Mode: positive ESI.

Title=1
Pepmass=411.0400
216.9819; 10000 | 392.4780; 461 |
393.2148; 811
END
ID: Formula candidates: C12H16N2O12P+ (45% of fragment height). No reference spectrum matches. Retention 22.0 min.

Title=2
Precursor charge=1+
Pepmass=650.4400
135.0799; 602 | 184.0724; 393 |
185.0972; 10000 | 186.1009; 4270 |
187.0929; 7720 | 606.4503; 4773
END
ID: Neutral losses: CO2 to 606.4503. Low-mass fragments fit 135.0799 C9H11O+. Formula: undetermined. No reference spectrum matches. Retention 23.9 min.

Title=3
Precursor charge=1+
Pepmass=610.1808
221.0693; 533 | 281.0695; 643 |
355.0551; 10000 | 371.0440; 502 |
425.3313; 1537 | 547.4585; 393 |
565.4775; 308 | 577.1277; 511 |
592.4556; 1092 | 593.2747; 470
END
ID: Likely siloxane background ion. This scan alone may not settle the call. (p = 0.93). Retention 24.5 min.

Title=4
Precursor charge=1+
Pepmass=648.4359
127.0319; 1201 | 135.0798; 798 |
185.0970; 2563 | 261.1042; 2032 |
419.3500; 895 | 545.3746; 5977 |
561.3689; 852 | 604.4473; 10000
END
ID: Neutral losses: CO2 to 604.4473. Low-mass fragments fit 135.0798 C9H11O+. Formula: undetermined. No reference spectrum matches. Retention 24.8 min.

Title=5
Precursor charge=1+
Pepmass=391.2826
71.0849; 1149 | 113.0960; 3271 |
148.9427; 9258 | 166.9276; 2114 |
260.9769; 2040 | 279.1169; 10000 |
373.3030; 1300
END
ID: Low-mass fragments fit 113.0960 C7H13O+, 71.0849 C5H11+. Formula: undetermined. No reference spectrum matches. Retention 25.2 min.

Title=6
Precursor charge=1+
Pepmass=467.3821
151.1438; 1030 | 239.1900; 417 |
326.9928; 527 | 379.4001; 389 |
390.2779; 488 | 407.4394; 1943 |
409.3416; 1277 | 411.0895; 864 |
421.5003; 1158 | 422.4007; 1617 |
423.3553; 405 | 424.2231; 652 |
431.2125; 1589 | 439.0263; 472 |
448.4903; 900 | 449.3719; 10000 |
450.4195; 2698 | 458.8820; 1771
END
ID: Best ion formula, uncertain: C27H51N2O4+. Retention 25.7 min.

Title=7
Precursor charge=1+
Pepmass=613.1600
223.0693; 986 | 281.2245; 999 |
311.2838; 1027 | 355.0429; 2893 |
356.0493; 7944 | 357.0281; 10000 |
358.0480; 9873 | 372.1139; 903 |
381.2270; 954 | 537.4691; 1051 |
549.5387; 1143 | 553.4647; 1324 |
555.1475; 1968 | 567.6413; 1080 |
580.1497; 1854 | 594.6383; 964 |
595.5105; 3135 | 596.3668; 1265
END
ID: Formula candidates: C27H30N2NaO13+ (57% of fragment height). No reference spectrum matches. Retention 27.0 min.

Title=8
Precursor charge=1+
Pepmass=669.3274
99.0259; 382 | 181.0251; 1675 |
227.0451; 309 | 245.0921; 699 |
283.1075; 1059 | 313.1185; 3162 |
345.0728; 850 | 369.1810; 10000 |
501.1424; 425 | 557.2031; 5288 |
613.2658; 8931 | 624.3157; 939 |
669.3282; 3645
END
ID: Neutral losses: C4H8 to 613.2658. Formula candidates: C41H46N2NaO5+ (95% of fragment height). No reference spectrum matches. Retention 30.2 min.

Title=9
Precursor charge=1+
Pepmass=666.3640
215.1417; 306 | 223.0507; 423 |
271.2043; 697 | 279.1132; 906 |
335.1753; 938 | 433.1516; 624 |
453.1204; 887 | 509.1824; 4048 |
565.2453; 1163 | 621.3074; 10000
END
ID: Neutral losses: C2H7N to 621.3074. Formula candidates: C29H57NNaO14+ (100% of fragment height). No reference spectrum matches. Retention 31.3 min.

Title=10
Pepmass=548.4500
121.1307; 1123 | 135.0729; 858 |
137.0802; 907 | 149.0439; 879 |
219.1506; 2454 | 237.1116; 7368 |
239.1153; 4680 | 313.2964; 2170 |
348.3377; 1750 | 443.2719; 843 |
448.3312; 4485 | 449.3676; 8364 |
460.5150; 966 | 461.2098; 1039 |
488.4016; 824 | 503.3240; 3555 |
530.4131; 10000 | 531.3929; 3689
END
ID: Formula candidates: C30H62NO7+ (50% of fragment height). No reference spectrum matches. Retention 38.3 min.

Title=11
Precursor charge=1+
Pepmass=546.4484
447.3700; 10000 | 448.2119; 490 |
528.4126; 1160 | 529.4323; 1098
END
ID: Formula candidates: C34H60NO4+ (43% of fragment height). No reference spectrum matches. Retention 39.2 min.

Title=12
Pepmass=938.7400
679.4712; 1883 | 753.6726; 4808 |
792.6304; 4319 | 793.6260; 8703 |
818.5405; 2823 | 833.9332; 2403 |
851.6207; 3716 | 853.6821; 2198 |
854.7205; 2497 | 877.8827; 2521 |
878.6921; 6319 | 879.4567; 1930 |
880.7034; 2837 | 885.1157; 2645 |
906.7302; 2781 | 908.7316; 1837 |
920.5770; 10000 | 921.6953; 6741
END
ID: Best ion formula, uncertain: C58H100NO8+. This ion alone may not settle the call. Retention 39.7 min.

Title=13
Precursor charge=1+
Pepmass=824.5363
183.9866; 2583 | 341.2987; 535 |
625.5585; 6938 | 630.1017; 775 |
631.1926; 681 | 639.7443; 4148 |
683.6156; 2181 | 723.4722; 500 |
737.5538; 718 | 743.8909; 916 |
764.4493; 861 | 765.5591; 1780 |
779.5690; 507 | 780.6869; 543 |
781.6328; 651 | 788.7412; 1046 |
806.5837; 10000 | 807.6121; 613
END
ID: Best ion formula, uncertain: C43H80NNaO10P+. This ion alone may not settle the call. Retention 40.4 min.

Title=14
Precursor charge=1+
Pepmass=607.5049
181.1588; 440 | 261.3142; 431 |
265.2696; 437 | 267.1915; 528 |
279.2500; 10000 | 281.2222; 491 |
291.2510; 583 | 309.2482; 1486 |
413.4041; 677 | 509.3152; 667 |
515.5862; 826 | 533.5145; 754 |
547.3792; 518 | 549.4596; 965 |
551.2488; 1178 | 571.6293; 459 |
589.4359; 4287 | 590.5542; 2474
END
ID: Best ion formula, uncertain: C41H67O3+. This ion alone may not settle the call. Some main peaks are unassigned, so the spectrum may be mixed. Retention 41.3 min.

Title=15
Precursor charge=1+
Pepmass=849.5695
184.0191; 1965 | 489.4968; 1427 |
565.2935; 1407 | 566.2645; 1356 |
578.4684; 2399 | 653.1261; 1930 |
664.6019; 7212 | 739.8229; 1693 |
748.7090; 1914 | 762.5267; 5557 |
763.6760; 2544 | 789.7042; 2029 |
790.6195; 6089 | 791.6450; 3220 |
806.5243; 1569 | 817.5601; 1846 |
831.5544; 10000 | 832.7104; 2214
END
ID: Best ion formula, uncertain: C47H82N2O9P+. This ion alone may not settle the call. Retention 42.0 min.

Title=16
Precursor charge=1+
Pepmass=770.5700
91.0540; 477 <C7H7+> | 95.0852; 1477 <C7H11+> |
105.0694; 591 <C8H9+> | 109.1007; 668 <C8H13+> |
119.0849; 864 <C9H11+> | 123.1164; 482 <C9H15+> |
133.1006; 667 <C10H13+> | 183.0407; 2751 <C5H12O5P+> |
184.0724; 1166 <C5H15NO4P+> | 198.9732; 657 |
203.1782; 1272 <C15H23+> | 239.2357; 905 <C16H31O+> |
313.2722; 10000 <C19H37O3+> | 361.2710; 548 <C23H37O3+> |
367.2831; 553 <C22H39O4+> | 552.5049; 595 |
553.5076; 2073 | 599.5001; 8936 <C39H67O4+>
END
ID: Likely the lipid PE 38:3 (C43H80NO8P, [M+H]+). (p = 0.82). Retention 43.0 min.

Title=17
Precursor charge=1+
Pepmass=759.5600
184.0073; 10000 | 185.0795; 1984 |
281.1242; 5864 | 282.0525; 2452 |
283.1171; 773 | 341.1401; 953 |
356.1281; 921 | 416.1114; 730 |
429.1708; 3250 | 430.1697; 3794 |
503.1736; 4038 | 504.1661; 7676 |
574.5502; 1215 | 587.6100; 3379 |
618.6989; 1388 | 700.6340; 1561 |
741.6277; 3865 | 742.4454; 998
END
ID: Best ion formula, uncertain: C41H80N2O8P+. Retention 43.3 min.

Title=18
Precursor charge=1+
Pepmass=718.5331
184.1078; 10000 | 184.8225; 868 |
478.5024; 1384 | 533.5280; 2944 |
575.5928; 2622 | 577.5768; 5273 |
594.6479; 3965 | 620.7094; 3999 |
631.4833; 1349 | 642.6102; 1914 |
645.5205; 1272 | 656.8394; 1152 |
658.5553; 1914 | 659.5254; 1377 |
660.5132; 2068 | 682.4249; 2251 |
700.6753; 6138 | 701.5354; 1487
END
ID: Best ion formula, uncertain: C39H77NO8P+. Retention 43.5 min.

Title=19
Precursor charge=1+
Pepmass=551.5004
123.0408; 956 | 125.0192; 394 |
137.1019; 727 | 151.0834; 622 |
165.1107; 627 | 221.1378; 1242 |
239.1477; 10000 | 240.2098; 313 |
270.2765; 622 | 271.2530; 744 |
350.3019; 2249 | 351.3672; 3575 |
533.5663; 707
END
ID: The ion is C35H67O4+. This scan alone may not settle the call. Retention 43.5 min.

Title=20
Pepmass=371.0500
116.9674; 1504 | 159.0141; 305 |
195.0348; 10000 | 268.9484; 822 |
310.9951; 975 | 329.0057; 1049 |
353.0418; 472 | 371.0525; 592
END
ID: Formula candidates: C15H16FN2O4S2+ (95% of fragment height). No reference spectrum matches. Retention 44.2 min.

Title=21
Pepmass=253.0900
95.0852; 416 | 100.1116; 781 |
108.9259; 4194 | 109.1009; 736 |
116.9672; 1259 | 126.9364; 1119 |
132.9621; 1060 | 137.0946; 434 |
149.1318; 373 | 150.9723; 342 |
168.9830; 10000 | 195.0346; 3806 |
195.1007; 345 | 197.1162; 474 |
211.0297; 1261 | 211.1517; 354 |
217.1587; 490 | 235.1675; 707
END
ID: Low-mass fragments fit 109.1009 C8H13+. Formula: undetermined. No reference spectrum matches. Retention 45.6 min.

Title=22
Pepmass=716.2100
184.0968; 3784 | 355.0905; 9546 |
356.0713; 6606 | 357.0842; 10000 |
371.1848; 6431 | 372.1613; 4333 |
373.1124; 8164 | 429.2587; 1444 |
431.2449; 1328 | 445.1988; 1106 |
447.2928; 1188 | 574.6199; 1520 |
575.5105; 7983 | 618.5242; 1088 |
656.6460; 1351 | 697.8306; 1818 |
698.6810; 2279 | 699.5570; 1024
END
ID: Formula candidates: C25H44NNaO19P+ (68% of fragment height). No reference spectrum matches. Retention 46.6 min.

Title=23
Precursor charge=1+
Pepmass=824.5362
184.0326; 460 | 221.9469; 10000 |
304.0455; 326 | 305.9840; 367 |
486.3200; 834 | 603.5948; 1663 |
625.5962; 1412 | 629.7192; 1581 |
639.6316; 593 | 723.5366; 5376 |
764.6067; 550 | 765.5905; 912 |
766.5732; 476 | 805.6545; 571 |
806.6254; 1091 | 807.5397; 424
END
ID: The ion is C43H80NNaO10P+. This scan alone may not settle the call. Some main peaks are unassigned, so the spectrum may be mixed. Retention 47.1 min.

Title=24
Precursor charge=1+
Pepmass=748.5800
95.0853; 573 <C7H11+> | 109.1007; 414 <C8H13+> |
183.0408; 1186 <C5H12O5P+> | 184.0723; 2886 <C5H15NO4P+> |
239.2358; 511 <C16H31O+> | 265.2513; 714 <C18H33O+> |
313.2723; 793 <C19H37O3+> | 339.2880; 660 <C21H39O3+> |
577.5159; 10000 <C37H69O4+>
END
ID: Tentatively the lipid PC 33:0 (C41H83NO8P, [M]+). (p = 0.59). Retention 48.1 min.

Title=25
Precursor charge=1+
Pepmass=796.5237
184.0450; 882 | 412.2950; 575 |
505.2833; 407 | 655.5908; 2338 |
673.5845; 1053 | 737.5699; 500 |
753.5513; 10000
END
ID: The ion is C45H76NNaO7P+. This scan alone may not settle the call. Retention 52.1 min.

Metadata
Source: Mus musculus
Acquired on: LTQ Orbitrap Velos
Run details: time: 4 days; material: lung; treatment: mock infection (PBS); method: lipidomics LC-MS/MS positive mode, LTQ Orbitrap Velos
Dataset: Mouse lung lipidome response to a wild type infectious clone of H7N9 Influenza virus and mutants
